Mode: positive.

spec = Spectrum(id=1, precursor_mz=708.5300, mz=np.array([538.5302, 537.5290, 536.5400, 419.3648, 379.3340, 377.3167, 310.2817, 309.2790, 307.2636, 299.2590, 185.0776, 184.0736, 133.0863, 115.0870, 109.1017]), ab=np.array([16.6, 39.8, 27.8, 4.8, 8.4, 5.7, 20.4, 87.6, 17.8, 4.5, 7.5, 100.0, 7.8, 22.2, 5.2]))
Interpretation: Small ions: 133.0863 C6H13O3+, 115.0870 C5H11N2O+, 109.1017 C8H13+. RT 1036 s.

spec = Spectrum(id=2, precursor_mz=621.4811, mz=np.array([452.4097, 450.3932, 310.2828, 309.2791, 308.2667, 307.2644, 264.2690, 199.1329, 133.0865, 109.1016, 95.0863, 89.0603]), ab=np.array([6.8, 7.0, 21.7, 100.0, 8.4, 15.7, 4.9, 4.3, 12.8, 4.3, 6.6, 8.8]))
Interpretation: Small ions: 133.0865 C6H13O3+, 95.0863 C7H11+, 89.0603 C4H9O2+. RT 1040 s.

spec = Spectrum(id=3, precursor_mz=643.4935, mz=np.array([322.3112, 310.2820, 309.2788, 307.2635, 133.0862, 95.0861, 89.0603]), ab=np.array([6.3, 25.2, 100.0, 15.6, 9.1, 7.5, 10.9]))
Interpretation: Small ions: 95.0861 C7H11+, 89.0603 C4H9O2+. RT 1041 s.

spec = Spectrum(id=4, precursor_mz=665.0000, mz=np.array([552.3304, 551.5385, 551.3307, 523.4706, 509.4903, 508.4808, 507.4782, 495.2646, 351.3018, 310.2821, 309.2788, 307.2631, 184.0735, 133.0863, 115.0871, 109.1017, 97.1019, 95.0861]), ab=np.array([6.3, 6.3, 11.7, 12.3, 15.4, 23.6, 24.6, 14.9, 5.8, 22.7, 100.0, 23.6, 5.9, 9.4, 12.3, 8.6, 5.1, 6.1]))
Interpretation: Small ions: 133.0863 C6H13O3+, 115.0871 C5H11N2O+, 109.1017 C8H13+, 97.1019 C7H13+, 95.0861 C7H11+. RT 1028 s.

spec = Spectrum(id=5, precursor_mz=680.4809, mz=np.array([663.4512, 608.3951, 607.3920, 552.3341, 551.3298, 523.5101, 496.2717, 495.2657, 351.3004, 309.2794, 255.2324, 115.0872, 85.1022, 83.0864, 71.0864, 58.0661, 57.0709, 57.0345]), ab=np.array([12.0, 24.0, 58.7, 38.8, 100.0, 17.0, 20.5, 80.3, 17.2, 23.7, 11.4, 44.8, 31.4, 11.4, 43.0, 32.2, 31.9, 10.9]), ion=["", "", "C38H56O4P+", "", "C34H48O4P+", "", "", "C30H40O4P+", "", "", "", "", "C6H13+", "C6H11+", "C5H11+", "", "C4H9+", "C3H5O+"])
Interpretation: Best ion formula, uncertain: C42H67NO4P+. Class: Organic phosphoric acids and derivatives. This scan alone may not settle the call. RT 1033 s.

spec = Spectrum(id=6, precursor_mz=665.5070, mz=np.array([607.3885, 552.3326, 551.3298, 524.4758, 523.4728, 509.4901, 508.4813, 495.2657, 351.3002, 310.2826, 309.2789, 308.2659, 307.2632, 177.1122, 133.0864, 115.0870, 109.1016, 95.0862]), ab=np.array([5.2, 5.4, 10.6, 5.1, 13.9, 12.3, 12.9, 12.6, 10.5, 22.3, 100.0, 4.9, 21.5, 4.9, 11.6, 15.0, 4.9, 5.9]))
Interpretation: Small ions: 133.0864 C6H13O3+, 115.0870 C5H11N2O+, 95.0862 C7H11+. RT 1032 s.

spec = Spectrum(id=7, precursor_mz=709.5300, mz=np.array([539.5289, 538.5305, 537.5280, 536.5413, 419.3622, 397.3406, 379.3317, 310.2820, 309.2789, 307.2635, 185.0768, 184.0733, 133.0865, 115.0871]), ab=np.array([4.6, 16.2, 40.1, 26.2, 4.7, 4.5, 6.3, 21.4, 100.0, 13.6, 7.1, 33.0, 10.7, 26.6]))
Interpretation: Small ions: 133.0865 C6H13O3+, 115.0871 C5H11N2O+. RT 1035 s.

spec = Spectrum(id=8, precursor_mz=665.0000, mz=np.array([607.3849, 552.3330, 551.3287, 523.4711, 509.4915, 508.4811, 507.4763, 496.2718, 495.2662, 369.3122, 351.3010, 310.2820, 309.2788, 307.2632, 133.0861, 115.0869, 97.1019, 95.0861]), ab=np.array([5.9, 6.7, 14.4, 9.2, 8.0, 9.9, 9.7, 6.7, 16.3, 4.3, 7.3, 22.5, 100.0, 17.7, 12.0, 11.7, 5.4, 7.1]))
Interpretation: Small ions: 115.0869 C5H11N2O+, 97.1019 C7H13+, 95.0861 C7H11+. RT 1039 s.

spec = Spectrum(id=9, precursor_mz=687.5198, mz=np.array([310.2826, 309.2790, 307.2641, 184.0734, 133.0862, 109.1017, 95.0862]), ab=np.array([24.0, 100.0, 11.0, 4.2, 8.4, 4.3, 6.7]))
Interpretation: Small ions: 133.0862 C6H13O3+, 95.0862 C7H11+. RT 1041 s.

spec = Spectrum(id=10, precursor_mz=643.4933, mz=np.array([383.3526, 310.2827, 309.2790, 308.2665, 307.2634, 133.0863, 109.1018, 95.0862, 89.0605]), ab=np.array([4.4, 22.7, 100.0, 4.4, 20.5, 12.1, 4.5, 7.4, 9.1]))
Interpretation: Small ions: 133.0863 C6H13O3+, 95.0862 C7H11+, 89.0605 C4H9O2+. RT 1037 s.

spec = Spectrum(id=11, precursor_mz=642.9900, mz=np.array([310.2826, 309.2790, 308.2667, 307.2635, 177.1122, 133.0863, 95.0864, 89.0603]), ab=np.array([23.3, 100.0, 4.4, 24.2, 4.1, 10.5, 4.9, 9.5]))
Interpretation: Small ions: 133.0863 C6H13O3+, 89.0603 C4H9O2+. RT 1037 s.

spec = Spectrum(id=12, precursor_mz=680.4809, mz=np.array([663.4540, 609.4009, 608.3955, 607.3920, 553.3381, 552.3320, 551.3296, 496.2685, 495.2659, 351.3004, 309.2795, 255.2324, 115.0872, 92.0910, 85.1019, 71.0864, 58.0661, 57.0708]), ab=np.array([10.3, 9.4, 31.3, 64.4, 5.5, 45.2, 100.0, 31.5, 79.8, 9.5, 18.1, 10.5, 38.8, 4.9, 9.0, 22.6, 5.6, 17.0]), ion=["C42H64O4P+", "", "", "C38H56O4P+", "", "", "C34H48O4P+", "", "C30H40O4P+", "", "", "", "", "", "C6H13+", "C5H11+", "", "C4H9+ from *C(C)(C)C"])
Interpretation: [M+NH4]+ of C42H63O4P, probably Tris(2,4-di-tert-butylphenyl)phosphate, CC(C)(C)c1ccc(OP(=O)(Oc2ccc(C(C)(C)C)cc2C(C)(C)C)Oc2ccc(C(C)(C)C)cc2C(C)(C)C)c(C(C)(C)C)c1. Class: Organic phosphoric acids and derivatives. RT 1040 s.
Candidates for C42H63O4P [M+NH4]+, with the chance of each: Tris(2,4-di-tert-butylphenyl)phosphate, CC(C)(C)c1ccc(OP(=O)(Oc2ccc(C(C)(C)C)cc2C(C)(C)C)Oc2ccc(C(C)(C)C)cc2C(C)(C)C)c(C(C)(C)C)c1, p=0.76 | not listed, p=0.24

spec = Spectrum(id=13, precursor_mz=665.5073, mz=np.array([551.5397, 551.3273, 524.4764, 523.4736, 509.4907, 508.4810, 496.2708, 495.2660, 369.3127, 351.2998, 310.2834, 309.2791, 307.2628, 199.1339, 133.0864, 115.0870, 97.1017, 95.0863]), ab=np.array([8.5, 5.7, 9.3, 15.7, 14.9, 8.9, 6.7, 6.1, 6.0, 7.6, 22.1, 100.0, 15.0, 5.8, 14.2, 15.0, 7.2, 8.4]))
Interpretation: Small ions: 133.0864 C6H13O3+, 115.0870 C5H11N2O+, 97.1017 C7H13+, 95.0863 C7H11+. RT 1028 s.

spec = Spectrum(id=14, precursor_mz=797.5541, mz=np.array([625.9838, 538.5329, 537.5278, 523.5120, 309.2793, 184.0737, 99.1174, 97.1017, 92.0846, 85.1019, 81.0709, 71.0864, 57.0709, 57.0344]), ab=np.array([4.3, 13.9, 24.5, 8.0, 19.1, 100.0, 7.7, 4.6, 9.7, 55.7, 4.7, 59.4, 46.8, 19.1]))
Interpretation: Small ions: 99.1174 C7H15+, 85.1019 C6H13+, 71.0864 C5H11+, 57.0344 C3H5O+. RT 1030 s.

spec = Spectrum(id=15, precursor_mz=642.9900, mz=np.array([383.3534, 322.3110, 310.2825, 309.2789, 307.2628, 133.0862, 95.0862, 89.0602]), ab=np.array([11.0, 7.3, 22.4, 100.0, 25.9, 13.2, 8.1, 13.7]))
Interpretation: Small ions: 133.0862 C6H13O3+, 95.0862 C7H11+, 89.0602 C4H9O2+. RT 1026 s.

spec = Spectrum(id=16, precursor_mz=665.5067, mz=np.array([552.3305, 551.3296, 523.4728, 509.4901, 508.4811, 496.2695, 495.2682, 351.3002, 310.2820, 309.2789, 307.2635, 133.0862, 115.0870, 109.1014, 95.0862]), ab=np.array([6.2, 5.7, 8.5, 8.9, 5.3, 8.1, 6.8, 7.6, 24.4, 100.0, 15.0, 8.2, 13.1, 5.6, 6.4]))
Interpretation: Small ions: 133.0862 C6H13O3+, 115.0870 C5H11N2O+, 109.1014 C8H13+, 95.0862 C7H11+. RT 1039 s.

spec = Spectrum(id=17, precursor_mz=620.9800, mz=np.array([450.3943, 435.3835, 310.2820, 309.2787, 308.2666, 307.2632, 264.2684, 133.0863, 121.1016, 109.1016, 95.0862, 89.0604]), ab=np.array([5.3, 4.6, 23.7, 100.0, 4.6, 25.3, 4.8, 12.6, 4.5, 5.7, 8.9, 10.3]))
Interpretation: Small ions: 133.0863 C6H13O3+, 109.1016 C8H13+, 95.0862 C7H11+, 89.0604 C4H9O2+. RT 1036 s.

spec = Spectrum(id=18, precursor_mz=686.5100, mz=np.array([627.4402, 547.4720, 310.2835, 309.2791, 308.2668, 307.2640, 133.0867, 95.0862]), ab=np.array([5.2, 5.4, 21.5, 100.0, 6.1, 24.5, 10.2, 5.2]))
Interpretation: Small ions: 133.0867 C6H13O3+, 95.0862 C7H11+. RT 1026 s.

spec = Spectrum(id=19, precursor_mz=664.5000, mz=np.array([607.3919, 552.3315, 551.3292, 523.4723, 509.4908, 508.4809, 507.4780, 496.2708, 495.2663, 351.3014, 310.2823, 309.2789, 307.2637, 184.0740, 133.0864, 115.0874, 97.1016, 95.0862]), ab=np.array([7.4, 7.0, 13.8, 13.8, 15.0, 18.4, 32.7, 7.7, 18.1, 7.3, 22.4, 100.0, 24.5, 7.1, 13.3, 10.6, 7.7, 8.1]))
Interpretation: Small ions: 133.0864 C6H13O3+, 115.0874 C5H11N2O+, 97.1016 C7H13+, 95.0862 C7H11+. RT 1034 s.

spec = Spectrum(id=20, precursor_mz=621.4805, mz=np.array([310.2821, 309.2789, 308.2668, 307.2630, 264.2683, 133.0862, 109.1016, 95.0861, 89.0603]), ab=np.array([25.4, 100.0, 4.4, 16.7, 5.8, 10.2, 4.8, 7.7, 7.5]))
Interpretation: Small ions: 133.0862 C6H13O3+, 95.0861 C7H11+, 89.0603 C4H9O2+. RT 1043 s.

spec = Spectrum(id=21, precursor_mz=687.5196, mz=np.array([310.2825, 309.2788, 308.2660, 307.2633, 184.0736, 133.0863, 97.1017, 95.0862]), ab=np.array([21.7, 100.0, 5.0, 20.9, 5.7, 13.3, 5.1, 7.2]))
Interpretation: Small ions: 133.0863 C6H13O3+, 97.1017 C7H13+, 95.0862 C7H11+. RT 1029 s.

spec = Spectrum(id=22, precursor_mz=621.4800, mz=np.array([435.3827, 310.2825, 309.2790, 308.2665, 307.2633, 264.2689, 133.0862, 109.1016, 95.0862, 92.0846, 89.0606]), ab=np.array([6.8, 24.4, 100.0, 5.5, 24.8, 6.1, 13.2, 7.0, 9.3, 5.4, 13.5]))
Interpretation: Small ions: 133.0862 C6H13O3+, 109.1016 C8H13+, 95.0862 C7H11+, 89.0606 C4H9O2+. RT 1031 s.

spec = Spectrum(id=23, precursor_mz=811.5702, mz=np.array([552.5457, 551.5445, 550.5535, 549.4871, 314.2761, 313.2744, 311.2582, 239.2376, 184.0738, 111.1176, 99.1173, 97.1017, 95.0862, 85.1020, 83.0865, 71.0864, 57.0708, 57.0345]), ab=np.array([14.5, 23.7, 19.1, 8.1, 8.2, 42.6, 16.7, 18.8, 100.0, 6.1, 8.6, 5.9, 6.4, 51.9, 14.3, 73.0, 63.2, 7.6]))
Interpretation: Small ions: 111.1176 C8H15+, 99.1173 C7H15+, 97.1017 C7H13+, 95.0862 C7H11+, 85.1020 C6H13+, 83.0865 C6H11+, 71.0864 C5H11+, 57.0708 C4H9+. RT 1035 s.

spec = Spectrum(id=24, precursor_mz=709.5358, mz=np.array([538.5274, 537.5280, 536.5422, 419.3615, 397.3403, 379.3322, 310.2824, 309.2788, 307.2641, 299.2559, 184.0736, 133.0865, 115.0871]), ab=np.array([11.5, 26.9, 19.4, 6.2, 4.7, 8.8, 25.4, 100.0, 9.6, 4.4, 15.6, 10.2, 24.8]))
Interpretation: Small ions: 133.0865 C6H13O3+, 115.0871 C5H11N2O+. RT 1044 s.

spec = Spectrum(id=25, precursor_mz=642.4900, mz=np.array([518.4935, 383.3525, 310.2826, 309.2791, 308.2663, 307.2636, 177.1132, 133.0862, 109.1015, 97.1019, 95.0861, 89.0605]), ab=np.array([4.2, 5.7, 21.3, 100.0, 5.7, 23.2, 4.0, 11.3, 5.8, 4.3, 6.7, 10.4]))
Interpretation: Small ions: 109.1015 C8H13+, 95.0861 C7H11+, 89.0605 C4H9O2+. RT 1033 s.

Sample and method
Species: Theonella swinhoei
Mass spectrometer: Q Exactive
Study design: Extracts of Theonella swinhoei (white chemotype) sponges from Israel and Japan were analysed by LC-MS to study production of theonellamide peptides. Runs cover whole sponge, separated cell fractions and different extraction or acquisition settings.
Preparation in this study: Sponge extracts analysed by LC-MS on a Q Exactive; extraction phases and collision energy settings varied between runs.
Sample metadata: extract: 2-phase extraction
Project: Theonella swinhoei (white chemotype)
